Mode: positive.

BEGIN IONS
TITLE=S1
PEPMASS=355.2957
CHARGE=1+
84.081 100 C5H10N+
129.102 82 C6H13N2O+
355.296 55 C20H39N2O3+ precursor
130.086 48 C6H12NO2+
147.113 35 C6H15N2O2+
337.285 6 C20H37N2O2+
105.070 5 C8H9+
69.070 4 C5H9+
209.086 4
125.096 3
END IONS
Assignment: Tentatively the lipid FA 14:1 amide of lysine (C20H38N2O3, [M+H]+). RT 5.1 min.

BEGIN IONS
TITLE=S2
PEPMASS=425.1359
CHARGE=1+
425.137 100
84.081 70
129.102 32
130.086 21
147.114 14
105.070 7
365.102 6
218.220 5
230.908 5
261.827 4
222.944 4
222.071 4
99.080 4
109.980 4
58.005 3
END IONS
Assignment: Low-mass fragments fit 147.114 C6H15N2O2+, 130.086 C6H12NO2+, 129.102 C6H13N2O+, 105.070 C8H9+, 99.080 C6H11O+, 84.081 C5H10N+. Possible markers: 84.081 (lysine or pipecolate immonium). RT 5.1 min.

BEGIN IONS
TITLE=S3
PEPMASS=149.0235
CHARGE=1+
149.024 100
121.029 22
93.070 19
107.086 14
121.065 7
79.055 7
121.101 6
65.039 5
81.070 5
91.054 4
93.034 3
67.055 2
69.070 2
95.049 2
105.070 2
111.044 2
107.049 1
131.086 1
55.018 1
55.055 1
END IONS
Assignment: Ion formula C8H5O3+; adduct and structure open. RT 5.0 min.

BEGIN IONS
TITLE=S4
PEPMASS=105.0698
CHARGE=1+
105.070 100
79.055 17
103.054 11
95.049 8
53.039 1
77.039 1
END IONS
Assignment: Ion formula C8H9+; adduct and structure open. RT 5.0 min.

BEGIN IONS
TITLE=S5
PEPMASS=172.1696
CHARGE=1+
172.170 100 C10H22NO+ precursor
88.076 22 C4H10NO+
102.092 12 C5H12NO+
57.070 6 C4H9+
74.060 6 C3H8NO+
116.107 3 C6H14NO+
71.086 2 C5H11+
69.070 2 C5H9+
121.065 1
148.977 1
85.101 1 C6H13+
71.050 1 C4H7O+
95.086 1 C7H11+
130.123 1
END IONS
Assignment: Tentatively Decanamide, CCCCCCCCCC(N)=O or a related isomer (C10H21NO, [M+H]+). RT 5.1 min.
Chance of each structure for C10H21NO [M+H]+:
- Decanamide, CCCCCCCCCC(N)=O: 0.43
- none of these: 0.57

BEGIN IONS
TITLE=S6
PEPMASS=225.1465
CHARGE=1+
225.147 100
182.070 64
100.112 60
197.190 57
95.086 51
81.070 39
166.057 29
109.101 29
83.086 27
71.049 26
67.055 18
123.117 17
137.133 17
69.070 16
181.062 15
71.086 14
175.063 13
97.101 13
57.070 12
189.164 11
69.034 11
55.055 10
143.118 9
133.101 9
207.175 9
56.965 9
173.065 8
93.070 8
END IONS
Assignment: Low-mass fragments fit 123.117 C9H15+, 100.112 C6H14N+, 97.101 C7H13+, 83.086 C6H11+, 71.086 C5H11+, 71.049 C4H7O+, 69.070 C5H9+, 57.070 C4H9+, 55.055 C4H7+. RT 4.9 min.

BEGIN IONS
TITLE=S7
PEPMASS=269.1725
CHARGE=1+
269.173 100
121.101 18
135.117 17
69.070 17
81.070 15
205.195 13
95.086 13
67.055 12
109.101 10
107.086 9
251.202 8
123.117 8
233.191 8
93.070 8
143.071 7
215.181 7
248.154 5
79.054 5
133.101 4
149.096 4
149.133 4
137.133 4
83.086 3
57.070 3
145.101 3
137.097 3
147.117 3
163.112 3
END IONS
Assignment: Low-mass fragments fit 83.086 C6H11+, 69.070 C5H9+, 67.055 C5H7+, 57.070 C4H9+. RT 5.2 min.

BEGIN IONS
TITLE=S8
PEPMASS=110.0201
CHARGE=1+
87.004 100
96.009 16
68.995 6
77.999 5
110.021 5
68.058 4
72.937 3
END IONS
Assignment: Reads as magnesium adduct ion (MgC2H4N3O+). RT 5.0 min.

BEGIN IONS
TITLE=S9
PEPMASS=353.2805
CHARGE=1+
84.081 100 C5H10N+
353.281 22 C20H37N2O3+ precursor
130.086 14 C6H12NO2+
290.248 11 C19H32NO+
147.113 6 C6H15N2O2+
129.103 4 C6H13N2O+
81.070 4
END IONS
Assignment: C20H37N2O3+; most likely C20H36N2O3 as [M+H]+. No structure assigned. RT 5.0 min.

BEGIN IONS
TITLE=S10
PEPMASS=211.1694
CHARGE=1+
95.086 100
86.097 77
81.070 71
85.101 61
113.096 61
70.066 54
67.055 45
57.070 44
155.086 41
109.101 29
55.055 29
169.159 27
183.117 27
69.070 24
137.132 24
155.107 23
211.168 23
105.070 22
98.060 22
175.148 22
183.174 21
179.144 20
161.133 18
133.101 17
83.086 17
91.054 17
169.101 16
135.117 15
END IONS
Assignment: Neutral losses: CO to 183.174, 2 H2O to 175.148, C2H2O to 169.159, C4H8 to 155.107. Low-mass fragments fit 169.159 C11H21O+, 155.107 C9H15O2+, 137.132 C10H17+, 135.117 C10H15+, 113.096 C7H13O+, 109.101 C8H13+, 95.086 C7H11+, 85.101 C6H13+, 83.086 C6H11+, 81.070 C6H9+, 69.070 C5H9+, 67.055 C5H7+, 57.070 C4H9+, 55.055 C4H7+. RT 5.2 min.

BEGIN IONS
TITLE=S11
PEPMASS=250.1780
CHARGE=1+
250.178 100 C13H25NNaO2+ precursor
110.060 35 C6H8NO+
132.044 8
141.092 5 C8H13O2+
154.050 2
170.064 2
191.181 1
93.021 1
END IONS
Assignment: Tentatively 13-aminotridec-8-enoic acid, NCCCCC=CCCCCCCC(=O)O or a related isomer (C13H25NO2, [M+Na]+). Another ion of the same compound would help confirm this. RT 4.7 min.

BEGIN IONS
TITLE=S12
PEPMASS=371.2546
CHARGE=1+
130.050 100 C5H8NO3+
84.045 31 C4H6NO+
147.076 22 C5H11N2O3+
129.066 17 C5H9N2O2+
95.086 14 C7H11+
207.175 12 C14H23O+
353.243 12
101.071 11 C4H9N2O+
109.101 10 C8H13+
242.212 9 C14H28NO2+
83.060 7 C4H7N2+
69.070 7 C5H9+
189.163 7
102.055 6 C4H8NO2+
123.117 6 C9H15+
107.086 5 C8H11+
67.055 5 C5H7+
121.101 5 C9H13+
81.070 5 C6H9+
311.766 5
183.175 5 C12H23O+
295.720 4
82.978 4
83.085 4 C6H11+
93.070 4
END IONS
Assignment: C19H35N2O5+; most likely C19H34N2O5 as [M+H]+. No structure assigned. RT 5.1 min.
Chance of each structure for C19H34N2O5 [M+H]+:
- CCCCCC(=O)CCCCCCCC(=O)NC(CCC(N)=O)C(=O)O (in silico): 0.11
- CCCCC(=O)CCCCCCCCC(=O)NC(CCC(N)=O)C(=O)O (in silico): 0.03
- none of these: 0.86

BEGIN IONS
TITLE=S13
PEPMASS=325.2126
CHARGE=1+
130.050 100 C5H8NO3+
179.143 27 C12H19O+
84.045 26 C4H6NO+
128.071 24 C6H10NO2+
147.077 22 C5H11N2O3+
129.066 19 C5H9N2O2+
196.170 15 C12H22NO+
95.086 14 C7H11+
161.133 13 C12H17+
67.055 10 C5H7+
101.071 9 C4H9N2O+
129.074 9
83.061 8 C4H7N2+
81.070 8 C6H9+
308.186 6 C17H26NO4+
109.101 6 C8H13+
325.211 5 C17H29N2O4+ precursor
119.086 4 C9H11+
107.086 3
280.191 3
END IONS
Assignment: C17H29N2O4+; most likely C17H28N2O4 as [M+H]+. No structure assigned. Class: Carboxylic acids and derivatives. RT 4.9 min.

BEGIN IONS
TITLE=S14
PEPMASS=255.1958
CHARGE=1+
99.081 100 C6H11O+
71.086 76 C5H11+
223.170 38 C14H23O2+
205.159 36 C14H21O+
107.086 16 C8H11+
177.164 12 C13H21+
121.101 11 C9H13+
93.070 10 C7H9+
187.148 9 C14H19+
149.096 9
135.081 9 C9H11O+
79.055 8 C6H7+
109.066 7 C7H9O+
109.102 7 C8H13+
163.149 7 C12H19+
81.070 7 C6H9+
95.086 6 C7H11+
195.176 6 C13H23O+
131.086 5 C10H11+
97.065 5 C6H9O+
145.102 5
127.112 5 C8H15O+
153.092 4 C9H13O2+
135.117 4 C10H15+
67.055 4
69.071 4
163.113 4
133.102 4
END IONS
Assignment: Tentatively the lipid FA 14:2;O methyl ester (C15H26O3, [M+H]+). RT 5.1 min.

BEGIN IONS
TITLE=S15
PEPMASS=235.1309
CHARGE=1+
235.132 100 C12H20NaO3+ precursor
161.133 90 C12H17+
217.159 31
107.086 21 C8H11+
119.086 20 C9H11+
147.117 17 C11H15+
189.164 17
133.101 16 C10H13+
207.138 16
159.117 14 C12H15+
105.070 12 C8H9+
95.086 12 C7H11+
121.102 11 C9H13+
189.044 11
175.149 11
93.070 9 C7H9+
69.070 8 C5H9+
199.149 8
165.092 7 C10H13O2+
81.070 7 C6H9+
91.054 7 C7H7+
179.107 7 C11H15O2+
175.113 7 C12H15O+
79.055 6 C6H7+
145.102 5 C11H13+
109.101 5 C8H13+
171.034 5
163.112 5 C11H15O+
END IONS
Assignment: Tentative composition C12H20NaO3+. The call may need more than this one scan. RT 4.7 min.

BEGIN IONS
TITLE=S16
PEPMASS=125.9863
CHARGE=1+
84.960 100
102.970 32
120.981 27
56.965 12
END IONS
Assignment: Reads as calcium adduct ion (CaC3H4NO2+). RT 4.9 min.

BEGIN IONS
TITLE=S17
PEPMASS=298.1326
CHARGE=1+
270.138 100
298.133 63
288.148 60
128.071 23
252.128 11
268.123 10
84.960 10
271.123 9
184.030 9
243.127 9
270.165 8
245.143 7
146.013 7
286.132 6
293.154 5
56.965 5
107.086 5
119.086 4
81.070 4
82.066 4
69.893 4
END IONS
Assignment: Reads as metal adduct ion. RT 5.0 min.

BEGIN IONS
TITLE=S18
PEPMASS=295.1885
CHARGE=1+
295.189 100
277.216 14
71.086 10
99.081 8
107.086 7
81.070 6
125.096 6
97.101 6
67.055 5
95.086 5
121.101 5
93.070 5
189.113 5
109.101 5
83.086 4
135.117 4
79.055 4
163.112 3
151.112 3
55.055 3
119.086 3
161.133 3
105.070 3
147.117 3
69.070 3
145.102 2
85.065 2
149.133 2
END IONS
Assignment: Low-mass fragments fit 161.133 C12H17+, 125.096 C8H13O+, 121.101 C9H13+, 109.101 C8H13+, 107.086 C8H11+, 99.081 C6H11O+, 97.101 C7H13+, 95.086 C7H11+, 93.070 C7H9+, 85.065 C5H9O+, 83.086 C6H11+, 81.070 C6H9+, 79.055 C6H7+, 71.086 C5H11+, 69.070 C5H9+, 67.055 C5H7+, 55.055 C4H7+. RT 4.8 min.

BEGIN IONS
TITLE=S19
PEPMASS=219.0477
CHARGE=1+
141.001 100 C6H5O2S+
95.049 97 C6H7O+
219.048 60 C12H11O2S+ precursor
214.075 53
196.065 39
159.117 26
53.039 21 C4H5+
105.045 19
201.163 14
93.070 13
131.085 12 C10H11+
149.096 12
135.080 12
119.086 11 C9H11+
107.086 10
145.101 10
117.070 9 C9H9+
121.101 9
173.032 8
79.055 8 C6H7+
105.070 8 C8H9+
81.070 7
172.028 7
161.133 7
175.149 7
173.133 7
133.101 7
91.054 6 C7H7+
END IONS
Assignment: Tentatively Diphenylsulfone, O=S(=O)(c1ccccc1)c1ccccc1 (C12H10O2S, [M+H]+). RT 4.7 min.
Chance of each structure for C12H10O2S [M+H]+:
- Diphenylsulfone, O=S(=O)(c1ccccc1)c1ccccc1: 0.58
- 5-(benzenesulfonyl)cyclohexa-1,2,4-triene, O=S(=O)(C1=CC=C=CC1)c1ccccc1: 0.05
- none of these: 0.37

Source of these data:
Study organism: Bacteria
Instrument: Q Exactive
Study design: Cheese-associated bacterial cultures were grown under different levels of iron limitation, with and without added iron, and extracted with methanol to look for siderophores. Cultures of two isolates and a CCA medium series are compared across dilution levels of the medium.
Strain: JB182
Treatment: iron added
Study: Cheese culture extracts 20190516
Tags: cheese, bacteria, siderophore
MassIVE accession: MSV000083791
